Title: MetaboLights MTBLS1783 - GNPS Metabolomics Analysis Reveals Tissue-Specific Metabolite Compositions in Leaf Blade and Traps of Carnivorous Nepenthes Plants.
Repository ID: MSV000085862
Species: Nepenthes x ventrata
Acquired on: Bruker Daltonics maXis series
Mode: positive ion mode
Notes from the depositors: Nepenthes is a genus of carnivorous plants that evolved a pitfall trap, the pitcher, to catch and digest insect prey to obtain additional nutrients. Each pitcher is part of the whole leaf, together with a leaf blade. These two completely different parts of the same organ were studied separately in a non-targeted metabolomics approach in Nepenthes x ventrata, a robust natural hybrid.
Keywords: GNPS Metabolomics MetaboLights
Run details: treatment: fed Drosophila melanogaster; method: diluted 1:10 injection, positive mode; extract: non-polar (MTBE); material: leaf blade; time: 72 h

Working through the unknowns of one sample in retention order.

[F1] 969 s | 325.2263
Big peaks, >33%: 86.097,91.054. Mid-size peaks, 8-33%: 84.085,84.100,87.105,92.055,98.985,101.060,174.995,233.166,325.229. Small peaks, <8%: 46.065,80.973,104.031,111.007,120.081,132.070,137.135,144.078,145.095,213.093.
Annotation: The ion is C21H29N2O+. A better scan would help confirm this.
Peaks: 325.229 precursor | 120.081 C8H10N+ | 91.054 C7H7+ | 86.097 C5H12N+ | 46.065 C2H8N+

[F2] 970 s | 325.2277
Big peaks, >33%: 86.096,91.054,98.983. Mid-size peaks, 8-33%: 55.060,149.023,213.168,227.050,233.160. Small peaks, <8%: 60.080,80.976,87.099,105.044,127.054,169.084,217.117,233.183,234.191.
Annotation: Likely Denatonium, CC[N+](CC)(CC(=O)Nc1c(C)cccc1C)Cc1ccccc1 (C21H29N2O, [M]+). A better scan would help confirm this.
Candidates for C21H29N2O [M]+, with the chance of each: Denatonium, CC[N+](CC)(CC(=O)Nc1c(C)cccc1C)Cc1ccccc1, p=0.84 | none of these, p=0.16
Peaks: 127.054 C10H7+ | 105.044 C6H5N2+ | 91.054 C7H7+ benzyl/tropylium | 86.096 C5H12N+ | 60.080 C3H10N+ protonated trimethylamine

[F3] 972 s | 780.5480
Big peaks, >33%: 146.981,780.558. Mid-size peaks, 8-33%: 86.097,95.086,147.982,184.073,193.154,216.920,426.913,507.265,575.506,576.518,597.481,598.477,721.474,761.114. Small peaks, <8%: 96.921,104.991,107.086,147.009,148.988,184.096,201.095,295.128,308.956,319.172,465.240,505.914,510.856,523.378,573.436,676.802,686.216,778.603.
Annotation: Likely the lipid PC 34:2 (C42H80NO8P, [M+Na]+).
Peaks: 780.558 precursor | 721.474 C39H71NaO8P+ (C3H9N lost) | 575.506 C40H65NO+• | 295.128 C10H25NaO6P+ | 184.096 C9H14NO3+ | 146.981 C2H5NaO4P+ | 107.086 C8H11+ | 95.086 C7H11+

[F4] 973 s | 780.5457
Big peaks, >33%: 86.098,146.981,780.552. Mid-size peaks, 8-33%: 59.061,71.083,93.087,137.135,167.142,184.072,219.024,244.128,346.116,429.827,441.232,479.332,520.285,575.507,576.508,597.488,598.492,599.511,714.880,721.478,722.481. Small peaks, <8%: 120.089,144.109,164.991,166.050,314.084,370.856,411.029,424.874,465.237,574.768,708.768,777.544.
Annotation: A weak lead: PC 34:2, C42H80NO8P, [M+Na]+.
Peaks: 780.552 precursor | 722.481 C39H72NaO8P+• | 721.478 C39H71NaO8P+ (C3H9N lost) | 598.492 C33H70NNaO4P+ | 597.488 C39H65O4+ | 575.507 C40H65NO+• | 465.237 C23H39NaO6P+ | 184.072 C9H12O4+• | 167.142 C11H19O+ | 166.050 C8H8NO3+ | 164.991 C2H7NaO5P+ | 146.981 C2H5NaO4P+

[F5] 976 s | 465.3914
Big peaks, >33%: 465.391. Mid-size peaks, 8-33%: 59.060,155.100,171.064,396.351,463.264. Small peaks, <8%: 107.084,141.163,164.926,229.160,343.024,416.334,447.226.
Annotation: Small ions: 141.163 C10H21+, 59.060 C2H7N2+.

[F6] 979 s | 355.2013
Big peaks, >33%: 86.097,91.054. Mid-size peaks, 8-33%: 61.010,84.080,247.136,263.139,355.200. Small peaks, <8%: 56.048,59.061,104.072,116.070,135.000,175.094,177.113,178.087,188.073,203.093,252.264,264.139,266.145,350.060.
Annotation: Small ions: 116.070 C5H10NO2+, 91.054 C7H7+, 86.097 C5H12N+, 84.080 C5H10N+. Possible markers: 91.054 (benzyl or tropylium), 86.097 (leucine or isoleucine immonium), 84.080 (lysine or pipecolate immonium). Formula candidates: C21H27N2O3+ 0.43.

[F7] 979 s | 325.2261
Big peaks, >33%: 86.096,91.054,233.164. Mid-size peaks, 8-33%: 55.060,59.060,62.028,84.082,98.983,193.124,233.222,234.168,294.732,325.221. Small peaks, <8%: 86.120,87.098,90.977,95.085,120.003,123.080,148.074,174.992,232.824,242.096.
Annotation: Likely Denatonium, CC[N+](CC)(CC(=O)Nc1c(C)cccc1C)Cc1ccccc1 (C21H29N2O, [M]+). Class: Carboxylic acids and derivatives.
Candidates for C21H29N2O [M]+, with the chance of each: Denatonium, CC[N+](CC)(CC(=O)Nc1c(C)cccc1C)Cc1ccccc1, p=0.85 | none of these, p=0.15
Peaks: 233.164 C14H21N2O+ (C7H8 lost) | 123.080 C8H11O+ | 95.085 C7H11+ | 91.054 C7H7+ benzyl/tropylium | 86.096 C5H12N+ | 59.060 C2H7N2+

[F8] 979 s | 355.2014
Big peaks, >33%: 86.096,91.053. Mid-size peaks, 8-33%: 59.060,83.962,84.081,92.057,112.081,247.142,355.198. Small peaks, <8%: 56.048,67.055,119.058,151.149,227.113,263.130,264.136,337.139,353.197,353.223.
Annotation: Small ions: 86.096 C5H12N+, 84.081 C5H10N+, 59.060 C2H7N2+. Possible markers: 86.096 (leucine or isoleucine immonium).

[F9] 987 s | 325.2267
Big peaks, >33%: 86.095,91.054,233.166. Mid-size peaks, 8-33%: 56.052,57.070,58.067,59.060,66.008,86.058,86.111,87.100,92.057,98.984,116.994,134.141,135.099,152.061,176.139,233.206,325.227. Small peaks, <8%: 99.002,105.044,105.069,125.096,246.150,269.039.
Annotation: The ion is C21H29N2O+. A better scan would help confirm this.
Peaks: 325.227 precursor | 152.061 C12H8+• | 125.096 C8H13O+ | 105.069 C8H9+ | 105.044 C6H5N2+ | 91.054 C7H7+ | 86.095 C5H12N+ | 59.060 C2H7N2+ | 57.070 C4H9+

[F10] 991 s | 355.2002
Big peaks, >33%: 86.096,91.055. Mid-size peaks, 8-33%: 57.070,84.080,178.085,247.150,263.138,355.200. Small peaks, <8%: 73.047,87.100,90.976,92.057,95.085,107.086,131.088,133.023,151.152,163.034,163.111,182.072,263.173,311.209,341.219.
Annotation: Tentative composition C21H27N2O3+. A better scan would help confirm this.
Peaks: 355.200 precursor | 263.138 C14H19N2O3+ (C7H8 lost) | 178.085 C10H12NO2+ | 163.111 C11H15O+ | 107.086 C8H11+ | 95.085 C7H11+ | 91.055 C7H7+ | 86.096 C5H12N+ | 84.080 C5H10N+ | 57.070 C4H9+

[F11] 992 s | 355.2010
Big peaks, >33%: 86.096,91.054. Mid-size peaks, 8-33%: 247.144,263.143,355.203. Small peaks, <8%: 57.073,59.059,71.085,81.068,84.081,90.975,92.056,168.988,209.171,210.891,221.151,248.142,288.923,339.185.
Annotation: Tentative composition C21H27N2O3+. A better scan would help confirm this.
Peaks: 355.203 precursor | 263.143 C19H19O+ (C2H8N2O2 lost) | 247.144 C14H19N2O2+ | 91.054 C7H7+ | 86.096 C5H12N+ | 84.081 C5H10N+ | 71.085 C5H11+ | 59.059 C2H7N2+

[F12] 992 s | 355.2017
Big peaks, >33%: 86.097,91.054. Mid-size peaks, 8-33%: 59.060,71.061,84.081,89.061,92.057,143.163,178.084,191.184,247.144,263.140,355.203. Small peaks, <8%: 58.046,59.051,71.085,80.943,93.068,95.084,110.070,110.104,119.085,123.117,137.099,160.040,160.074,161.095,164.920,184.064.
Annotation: Tentative composition C21H27N2O3+. A better scan would help confirm this.

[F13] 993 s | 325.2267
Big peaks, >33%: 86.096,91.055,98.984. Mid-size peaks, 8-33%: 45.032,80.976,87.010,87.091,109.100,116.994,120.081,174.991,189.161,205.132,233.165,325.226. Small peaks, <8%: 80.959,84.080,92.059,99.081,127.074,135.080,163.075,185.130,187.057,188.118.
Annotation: Likely Denatonium, CC[N+](CC)(CC(=O)Nc1c(C)cccc1C)Cc1ccccc1 (C21H29N2O, [M]+). Class: Carboxylic acids and derivatives.
Candidates for C21H29N2O [M]+, with the chance of each: Denatonium, CC[N+](CC)(CC(=O)Nc1c(C)cccc1C)Cc1ccccc1, p=0.86 | none of these, p=0.14
Peaks: 325.226 precursor | 233.165 C14H21N2O+ (C7H8 lost) | 135.080 C9H11O+ | 120.081 C8H10N+ (*Nc1c(C)cccc1C) | 99.081 C6H11O+ | 91.055 C7H7+ benzyl/tropylium | 87.091 C4H11N2+ | 86.096 C5H12N+ | 84.080 C5H10N+

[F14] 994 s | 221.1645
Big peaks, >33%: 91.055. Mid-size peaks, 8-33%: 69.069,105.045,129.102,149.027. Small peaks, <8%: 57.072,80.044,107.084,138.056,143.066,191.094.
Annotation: Tentative composition C13H21N2O+. A better scan would help confirm this.

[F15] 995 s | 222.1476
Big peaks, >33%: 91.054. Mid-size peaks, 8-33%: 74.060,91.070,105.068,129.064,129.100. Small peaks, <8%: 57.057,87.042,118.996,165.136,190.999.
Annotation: Tentative composition C13H20NO2+.
Peaks: 91.054 C7H7+ | 74.060 C3H8NO+
